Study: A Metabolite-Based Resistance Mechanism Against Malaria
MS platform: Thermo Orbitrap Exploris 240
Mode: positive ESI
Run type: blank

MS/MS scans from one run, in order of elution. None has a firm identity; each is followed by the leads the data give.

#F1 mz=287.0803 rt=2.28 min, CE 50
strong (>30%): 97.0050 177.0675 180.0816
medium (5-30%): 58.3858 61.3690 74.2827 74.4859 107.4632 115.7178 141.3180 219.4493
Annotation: [M+H]+ of C9H20O6P2; best candidate, uncertain: CCC1(COP(C)(=O)OC)COP(C)(=O)OC1. This scan alone may not settle the call.
Candidates for C9H20O6P2 [M+H]+, with the chance of each: 0.67 CCC1(COP(C)(=O)OC)COP(C)(=O)OC1; 0.33 none of these
Peak assignments: 177.0675 = C7H14O3P+; 97.0050 = CH6O3P+

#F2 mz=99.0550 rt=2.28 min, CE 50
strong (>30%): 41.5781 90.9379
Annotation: Ion formula probably C4H7N2O+. Another ion of the same compound would help confirm this. Some main peaks are unassigned, so the spectrum may be mixed.

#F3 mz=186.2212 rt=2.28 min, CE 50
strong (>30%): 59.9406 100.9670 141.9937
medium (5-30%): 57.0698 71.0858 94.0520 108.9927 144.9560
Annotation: Ion formula probably C12H28N+. Some main peaks are unassigned, so the spectrum may be mixed. The spectrum may be mixed.
